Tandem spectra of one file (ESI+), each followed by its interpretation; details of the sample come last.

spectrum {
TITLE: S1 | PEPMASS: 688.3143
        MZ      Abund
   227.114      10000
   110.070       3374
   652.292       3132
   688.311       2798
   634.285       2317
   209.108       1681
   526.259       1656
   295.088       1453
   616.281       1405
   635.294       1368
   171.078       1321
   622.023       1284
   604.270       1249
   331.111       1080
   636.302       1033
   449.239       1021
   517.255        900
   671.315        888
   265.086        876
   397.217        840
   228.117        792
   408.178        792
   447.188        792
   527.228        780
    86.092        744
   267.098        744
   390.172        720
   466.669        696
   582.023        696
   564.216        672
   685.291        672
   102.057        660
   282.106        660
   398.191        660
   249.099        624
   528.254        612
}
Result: Neutral losses: 2 H2O to 652.292, 3 H2O to 634.285, C6H10O5 to 526.259. Retention time: 1.7 min.

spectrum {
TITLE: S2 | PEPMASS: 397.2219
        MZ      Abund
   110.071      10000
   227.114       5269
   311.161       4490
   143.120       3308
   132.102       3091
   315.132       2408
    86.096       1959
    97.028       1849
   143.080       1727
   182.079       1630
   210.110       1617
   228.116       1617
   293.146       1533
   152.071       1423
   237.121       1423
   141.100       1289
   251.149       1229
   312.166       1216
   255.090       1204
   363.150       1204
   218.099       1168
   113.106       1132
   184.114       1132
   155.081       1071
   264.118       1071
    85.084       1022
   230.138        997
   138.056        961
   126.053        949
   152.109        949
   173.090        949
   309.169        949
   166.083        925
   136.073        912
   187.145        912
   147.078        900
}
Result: Best ion formula, uncertain: C17H29N6O5+. A better scan would help confirm this. (p = 0.70). Retention time: 1.6 min.
Fragment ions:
  m/z 315.132 C15H17N5O3+•
  m/z 251.149 C12H19N4O2+ (C5H10N2O3 lost)
  m/z 237.121 C10H15N5O2+•
  m/z 230.138 C11H20NO4+ (C6H9N5O lost)
  m/z 227.114 C9H15N4O3+ (C8H14N2O2 lost)
  m/z 210.110 C9H14N4O2+•
  m/z 187.145 C9H19N2O2+
  m/z 182.079 C7H10N4O2+•
  m/z 166.083 C4H12N3O4+
  m/z 155.081 C7H11N2O2+
  m/z 152.071 C8H10NO2+
  m/z 138.056 C7H8NO2+
  m/z 132.102 C6H14NO2+
  m/z 110.071 C5H8N3+
  m/z 97.028 C5H5O2+
  m/z 86.096 C5H12N+

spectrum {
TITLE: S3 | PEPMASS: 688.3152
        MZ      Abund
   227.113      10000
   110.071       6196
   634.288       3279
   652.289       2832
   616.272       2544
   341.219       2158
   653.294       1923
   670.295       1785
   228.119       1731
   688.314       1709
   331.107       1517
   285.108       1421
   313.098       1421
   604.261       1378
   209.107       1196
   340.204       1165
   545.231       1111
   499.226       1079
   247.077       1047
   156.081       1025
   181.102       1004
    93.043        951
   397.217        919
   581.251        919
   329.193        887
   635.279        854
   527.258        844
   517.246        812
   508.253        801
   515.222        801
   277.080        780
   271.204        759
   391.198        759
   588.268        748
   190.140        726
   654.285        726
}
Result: Low-mass fragments fit 156.081 C11H10N+, 110.071 C5H8N3+. Retention time: 1.8 min.

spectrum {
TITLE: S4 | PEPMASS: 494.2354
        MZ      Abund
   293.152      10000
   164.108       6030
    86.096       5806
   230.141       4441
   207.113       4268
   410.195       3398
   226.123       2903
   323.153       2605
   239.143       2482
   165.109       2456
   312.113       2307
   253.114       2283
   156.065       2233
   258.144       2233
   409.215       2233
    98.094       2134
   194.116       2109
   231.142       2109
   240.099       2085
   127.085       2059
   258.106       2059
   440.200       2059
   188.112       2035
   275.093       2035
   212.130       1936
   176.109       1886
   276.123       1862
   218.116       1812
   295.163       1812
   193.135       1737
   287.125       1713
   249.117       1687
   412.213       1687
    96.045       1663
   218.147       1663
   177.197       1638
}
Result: Best ion formula, uncertain: C20H36N3O11+. A better scan would help confirm this. (p = 0.74). Retention time: 1.6 min.
Fragment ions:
  m/z 287.125 C12H19N2O6+
  m/z 258.144 C11H20N3O4+
  m/z 240.099 C10H14N3O4+
  m/z 239.143 C17H19O+
  m/z 230.141 C14H18N2O+•
  m/z 226.123 C15H16NO+
  m/z 212.130 C14H16N2+•
  m/z 207.113 C11H15N2O2+
  m/z 164.108 C10H14NO+
  m/z 156.065 C7H10NO3+
  m/z 96.045 C5H6NO+
  m/z 86.096 C5H12N+

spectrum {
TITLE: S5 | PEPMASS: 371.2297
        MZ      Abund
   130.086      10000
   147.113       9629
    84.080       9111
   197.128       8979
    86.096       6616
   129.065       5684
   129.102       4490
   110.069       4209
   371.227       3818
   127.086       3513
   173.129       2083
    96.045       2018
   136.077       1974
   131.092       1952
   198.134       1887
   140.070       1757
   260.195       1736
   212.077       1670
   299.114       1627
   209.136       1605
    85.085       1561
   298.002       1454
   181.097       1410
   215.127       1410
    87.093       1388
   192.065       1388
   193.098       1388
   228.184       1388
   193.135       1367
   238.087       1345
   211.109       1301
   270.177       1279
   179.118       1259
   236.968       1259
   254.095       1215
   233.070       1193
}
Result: Ion formula C17H31N4O5+; adduct and structure open. A better scan would help confirm this. (p = 0.96). Retention time: 1.6 min.
Fragment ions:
  m/z 371.227 C17H31N4O5+ precursor
  m/z 197.128 C10H17N2O2+ (C7H14N2O3 lost)
  m/z 193.098 C10H13N2O2+ (C7H18N2O3 lost)
  m/z 192.065 C10H10NO3+ (C7H21N3O2 lost)
  m/z 181.097 C9H13N2O2+ (C8H18N2O3 lost)
  m/z 179.118 C10H15N2O+ (C7H16N2O4 lost)
  m/z 173.129 C8H17N2O2+ (C9H14N2O3 lost)
  m/z 147.113 C6H15N2O2+
  m/z 140.070 C5H8N4O+•
  m/z 130.086 C6H12NO2+
  m/z 129.102 C6H13N2O+
  m/z 129.065 C5H9N2O2+
  m/z 127.086 C6H11N2O+
  m/z 96.045 C5H6NO+
  m/z 86.096 C5H12N+
  m/z 84.080 C5H10N+

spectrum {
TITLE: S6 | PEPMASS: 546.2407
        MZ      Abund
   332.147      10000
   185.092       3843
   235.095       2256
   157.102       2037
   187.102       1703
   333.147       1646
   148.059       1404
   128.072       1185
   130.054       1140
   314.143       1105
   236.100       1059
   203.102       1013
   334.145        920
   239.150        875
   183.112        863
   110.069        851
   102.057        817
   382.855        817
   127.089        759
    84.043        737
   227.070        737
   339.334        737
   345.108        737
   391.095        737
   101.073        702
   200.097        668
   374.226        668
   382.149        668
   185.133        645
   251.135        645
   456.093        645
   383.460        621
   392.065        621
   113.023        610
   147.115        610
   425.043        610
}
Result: Best ion formula, uncertain: C22H36N5O11+. (p = 0.74). Retention time: 1.7 min.
Fragment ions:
  m/z 251.135 C8H19N4O5+
  m/z 227.070 C14H11O3+
  m/z 203.102 C8H15N2O4+
  m/z 185.133 C14H17+
  m/z 185.092 C8H13N2O3+
  m/z 183.112 C9H15N2O2+
  m/z 157.102 C12H13+
  m/z 113.023 C5H5O3+

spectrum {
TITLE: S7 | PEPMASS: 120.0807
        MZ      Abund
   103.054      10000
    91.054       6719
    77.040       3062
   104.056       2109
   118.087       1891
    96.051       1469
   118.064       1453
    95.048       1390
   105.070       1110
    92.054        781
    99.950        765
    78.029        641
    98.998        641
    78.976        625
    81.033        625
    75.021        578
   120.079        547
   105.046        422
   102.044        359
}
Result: Ion formula C8H10N+; adduct and structure open. A better scan would help confirm this. (p = 0.98). Retention time: 1.8 min.
Fragment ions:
  m/z 103.054 C8H7+ (NH3 lost)
  m/z 91.054 C7H7+ (CH3N lost)

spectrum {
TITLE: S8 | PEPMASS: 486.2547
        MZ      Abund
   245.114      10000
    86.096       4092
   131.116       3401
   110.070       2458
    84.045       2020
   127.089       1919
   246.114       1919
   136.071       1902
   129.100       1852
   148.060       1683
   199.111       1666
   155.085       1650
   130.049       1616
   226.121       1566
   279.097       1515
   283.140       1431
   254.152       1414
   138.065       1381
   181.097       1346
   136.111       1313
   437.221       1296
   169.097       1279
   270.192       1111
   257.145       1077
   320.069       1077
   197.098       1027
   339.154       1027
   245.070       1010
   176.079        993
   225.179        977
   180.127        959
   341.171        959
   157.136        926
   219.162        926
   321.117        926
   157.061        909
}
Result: Best ion formula, uncertain: C21H36N5O8+. A better scan would help confirm this. (p = 0.74). Retention time: 1.7 min.
Fragment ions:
  m/z 341.171 C16H25N2O6+ (C5H11N3O2 lost)
  m/z 279.097 C13H15N2O5+
  m/z 270.192 C12H24N5O2+
  m/z 257.145 C7H21N4O6+
  m/z 246.114 C14H16NO3+
  m/z 245.114 C10H17N2O5+
  m/z 245.070 C16H9N2O+
  m/z 181.097 C9H13N2O2+
  m/z 169.097 C8H13N2O2+
  m/z 157.061 C6H9N2O3+
  m/z 148.060 C5H10NO4+
  m/z 136.111 C9H14N+
  m/z 136.071 C3H10N3O3+
  m/z 130.049 C5H8NO3+
  m/z 86.096 C5H12N+
  m/z 84.045 C4H6NO+

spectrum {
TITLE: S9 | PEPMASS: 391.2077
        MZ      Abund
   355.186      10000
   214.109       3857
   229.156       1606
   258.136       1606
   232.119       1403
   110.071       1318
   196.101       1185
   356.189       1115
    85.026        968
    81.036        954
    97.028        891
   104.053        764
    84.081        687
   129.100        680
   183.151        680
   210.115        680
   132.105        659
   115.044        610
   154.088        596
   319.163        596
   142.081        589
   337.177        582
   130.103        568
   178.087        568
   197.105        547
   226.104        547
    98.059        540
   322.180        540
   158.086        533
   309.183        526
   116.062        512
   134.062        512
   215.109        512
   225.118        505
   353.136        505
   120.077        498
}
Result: Likely formula C17H30N2O8 ([M+H]+, ion C17H31N2O8+). A better scan would help confirm this. (p = 0.77). Retention time: 1.7 min.
Fragment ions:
  m/z 355.186 C17H27N2O6+ (2 H2O lost)
  m/z 337.177 C17H25N2O5+ (3 H2O lost)
  m/z 258.136 C15H18N2O2+•
  m/z 229.156 C11H21N2O3+ (C6H10O5 lost)
  m/z 214.109 C10H16NO4+ (C7H15NO4 lost)
  m/z 178.087 C10H12NO2+
  m/z 98.059 C5H8NO+
  m/z 97.028 C5H5O2+
  m/z 84.081 C5H10N+

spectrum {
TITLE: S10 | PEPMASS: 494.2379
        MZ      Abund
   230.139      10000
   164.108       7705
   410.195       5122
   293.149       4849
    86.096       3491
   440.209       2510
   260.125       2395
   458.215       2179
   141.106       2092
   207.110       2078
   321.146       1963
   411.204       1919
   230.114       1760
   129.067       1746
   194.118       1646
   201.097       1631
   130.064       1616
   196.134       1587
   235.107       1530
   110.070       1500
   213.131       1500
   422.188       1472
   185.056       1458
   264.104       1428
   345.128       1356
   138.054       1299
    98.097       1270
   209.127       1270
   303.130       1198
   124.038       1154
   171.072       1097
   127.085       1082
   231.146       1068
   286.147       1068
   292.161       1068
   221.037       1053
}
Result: Best ion formula, uncertain: C20H36N3O11+. A better scan would help confirm this. (p = 0.69). Retention time: 1.6 min.
Fragment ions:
  m/z 458.215 C20H32N3O9+ (2 H2O lost)
  m/z 422.188 C17H30N2O10+•
  m/z 345.128 C14H21N2O8+ (C6H15NO3 lost)
  m/z 303.130 C10H23O10+ (C10H13N3O lost)
  m/z 235.107 C12H15N2O3+
  m/z 230.139 C11H20NO4+
  m/z 230.114 C9H16N3O4+
  m/z 209.127 C11H17N2O2+
  m/z 196.134 C11H18NO2+
  m/z 194.118 C11H16NO2+
  m/z 185.056 C7H9N2O4+
  m/z 164.108 C10H14NO+
  m/z 130.064 C9H8N+
  m/z 129.067 C5H9N2O2+
  m/z 98.097 C6H12N+
  m/z 86.096 C5H12N+

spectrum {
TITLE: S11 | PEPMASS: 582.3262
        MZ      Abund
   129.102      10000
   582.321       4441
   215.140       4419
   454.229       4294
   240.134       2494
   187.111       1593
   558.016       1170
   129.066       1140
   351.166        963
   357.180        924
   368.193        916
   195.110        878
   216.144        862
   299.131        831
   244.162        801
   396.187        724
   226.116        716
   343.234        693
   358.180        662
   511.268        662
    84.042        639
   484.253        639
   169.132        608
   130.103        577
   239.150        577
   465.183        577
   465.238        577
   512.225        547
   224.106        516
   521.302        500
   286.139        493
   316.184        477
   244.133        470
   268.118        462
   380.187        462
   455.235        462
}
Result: Likely formula C26H43N7O8 ([M+H]+, ion C26H44N7O8+). (p = 0.79). Retention time: 1.8 min.
Chance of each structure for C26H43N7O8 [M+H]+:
  0.14 CC(C)C(NC(=O)C1CCCN1C(=O)C(CCCCN)NC(=O)C(CCC(N)=O)NC(=O)C1CCC(=O)N1)C(=O)O (in silico)
  0.86 not listed
Fragment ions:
  m/z 582.321 C26H44N7O8+ precursor
  m/z 511.268 C26H35N6O5+ (H9NO3 lost)
  m/z 454.229 C20H32N5O7+ (C6H12N2O lost)
  m/z 396.187 C17H26N5O6+ (C9H18N2O2 lost)
  m/z 368.193 C16H26N5O5+
  m/z 357.180 C20H25N2O4+
  m/z 351.166 C16H23N4O5+
  m/z 343.234 C16H31N4O4+
  m/z 316.184 C9H26N5O7+
  m/z 299.131 C7H19N6O7+
  m/z 286.139 C12H20N3O5+
  m/z 244.133 C15H18NO2+
  m/z 240.134 C11H18N3O3+
  m/z 215.140 C10H19N2O3+
  m/z 187.111 C13H15O+
  m/z 129.102 C6H13N2O+
  m/z 129.066 C5H9N2O2+

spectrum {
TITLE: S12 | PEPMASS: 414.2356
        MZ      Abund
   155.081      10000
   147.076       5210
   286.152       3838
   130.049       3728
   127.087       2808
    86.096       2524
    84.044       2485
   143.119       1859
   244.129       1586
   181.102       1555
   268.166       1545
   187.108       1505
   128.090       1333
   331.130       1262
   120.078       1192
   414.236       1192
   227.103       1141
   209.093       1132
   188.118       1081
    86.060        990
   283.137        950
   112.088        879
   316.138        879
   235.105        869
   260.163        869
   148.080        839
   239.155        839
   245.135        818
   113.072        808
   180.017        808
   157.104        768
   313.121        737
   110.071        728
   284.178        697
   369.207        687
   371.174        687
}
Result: Best ion formula, uncertain: C18H32N5O6+. A better scan would help confirm this. (p = 0.77). Retention time: 1.8 min.
Chance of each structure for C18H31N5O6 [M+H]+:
  0.23 CC(C)CC(NC(=O)CNC(=O)C1CCCN1)C(=O)NC(CCC(N)=O)C(=O)O
  0.77 not listed
Fragment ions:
  m/z 414.236 C18H32N5O6+ precursor
  m/z 286.152 C11H20N5O4+ (C7H12O2 lost)
  m/z 268.166 C13H22N3O3+ (C5H10N2O3 lost)
  m/z 244.129 C10H18N3O4+ (C8H14N2O2 lost)
  m/z 239.155 C16H19N2+ (C2H13N3O6 lost)
  m/z 227.103 C10H15N2O4+ (C8H17N3O2 lost)
  m/z 188.118 C11H14N3+
  m/z 187.108 C8H15N2O3+
  m/z 181.102 C14H13+
  m/z 155.081 C7H11N2O2+
  m/z 147.076 C5H11N2O3+
  m/z 143.119 C7H15N2O+
  m/z 127.087 C6H11N2O+
  m/z 112.088 C5H10N3+
  m/z 110.071 C5H8N3+
  m/z 86.096 C5H12N+
  m/z 86.060 C4H8NO+
  m/z 84.044 C4H6NO+

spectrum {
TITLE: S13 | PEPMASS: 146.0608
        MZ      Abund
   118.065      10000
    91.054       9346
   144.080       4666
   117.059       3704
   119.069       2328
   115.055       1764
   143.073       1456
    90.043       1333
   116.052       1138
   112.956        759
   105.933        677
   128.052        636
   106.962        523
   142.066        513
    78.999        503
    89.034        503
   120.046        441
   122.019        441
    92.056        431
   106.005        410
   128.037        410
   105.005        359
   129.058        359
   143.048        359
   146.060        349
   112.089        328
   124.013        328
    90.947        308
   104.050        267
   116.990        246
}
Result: Ion formula C9H8NO+; adduct and structure open. Likely class: Indoles and derivatives. A better scan would help confirm this. (p = 0.98). Retention time: 1.9 min.
Fragment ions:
  m/z 146.060 C9H8NO+ precursor
  m/z 118.065 C8H8N+ (CO lost)
  m/z 91.054 C7H7+ (C2HNO lost)

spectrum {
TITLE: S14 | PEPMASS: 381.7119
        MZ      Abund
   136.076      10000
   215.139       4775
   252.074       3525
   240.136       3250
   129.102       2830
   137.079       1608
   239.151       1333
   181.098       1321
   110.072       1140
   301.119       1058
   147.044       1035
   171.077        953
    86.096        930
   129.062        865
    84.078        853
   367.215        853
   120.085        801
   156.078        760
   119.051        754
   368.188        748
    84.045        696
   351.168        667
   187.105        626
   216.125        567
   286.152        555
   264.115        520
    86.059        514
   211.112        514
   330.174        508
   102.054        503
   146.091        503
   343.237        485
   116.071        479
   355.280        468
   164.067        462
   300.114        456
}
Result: Low-mass fragments fit 136.076 C8H10NO+, 86.096 C5H12N+, 84.045 C4H6NO+. Retention time: 1.7 min.

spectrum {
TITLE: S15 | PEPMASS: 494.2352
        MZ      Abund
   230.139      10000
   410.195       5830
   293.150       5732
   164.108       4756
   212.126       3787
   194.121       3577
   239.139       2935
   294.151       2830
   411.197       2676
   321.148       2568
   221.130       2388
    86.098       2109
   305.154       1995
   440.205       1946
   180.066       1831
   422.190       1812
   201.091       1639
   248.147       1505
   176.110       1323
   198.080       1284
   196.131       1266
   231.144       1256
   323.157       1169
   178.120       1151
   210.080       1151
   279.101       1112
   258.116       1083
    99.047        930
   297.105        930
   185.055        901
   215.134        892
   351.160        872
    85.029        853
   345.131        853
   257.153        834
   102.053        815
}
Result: Best ion formula, uncertain: C20H36N3O11+. A better scan would help confirm this. Retention time: 1.6 min.

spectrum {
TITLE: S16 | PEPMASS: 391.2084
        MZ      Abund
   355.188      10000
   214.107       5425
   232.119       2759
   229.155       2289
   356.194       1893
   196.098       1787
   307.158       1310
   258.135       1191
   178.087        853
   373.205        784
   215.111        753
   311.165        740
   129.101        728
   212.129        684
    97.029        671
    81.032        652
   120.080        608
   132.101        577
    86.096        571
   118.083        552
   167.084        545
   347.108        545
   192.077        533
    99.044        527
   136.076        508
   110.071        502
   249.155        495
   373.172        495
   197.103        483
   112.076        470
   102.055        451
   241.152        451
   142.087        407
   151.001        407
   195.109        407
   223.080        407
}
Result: Likely formula C17H30N2O8 ([M+H]+, ion C17H31N2O8+). A better scan would help confirm this. (p = 0.76). Retention time: 1.7 min.
Fragment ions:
  m/z 355.188 C17H27N2O6+ (2 H2O lost)
  m/z 258.135 C12H20NO5+ (C5H11NO3 lost)
  m/z 229.155 C11H21N2O3+ (C6H10O5 lost)
  m/z 214.107 C10H16NO4+ (C7H15NO4 lost)
  m/z 212.129 C11H18NO3+ (C6H13NO5 lost)
  m/z 178.087 C10H12NO2+
  m/z 136.076 C8H10NO+
  m/z 129.101 C6H13N2O+
  m/z 112.076 C6H10NO+
  m/z 102.055 C4H8NO2+
  m/z 99.044 C5H7O2+
  m/z 97.029 C5H5O2+
  m/z 86.096 C5H12N+

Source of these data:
Acquired on: maXis
Study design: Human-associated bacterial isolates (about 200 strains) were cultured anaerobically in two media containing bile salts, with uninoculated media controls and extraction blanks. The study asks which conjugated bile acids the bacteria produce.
Run type: medium control
Extract: methanol
Method: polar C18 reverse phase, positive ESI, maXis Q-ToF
Time: 72 h anaerobic incubation
Title: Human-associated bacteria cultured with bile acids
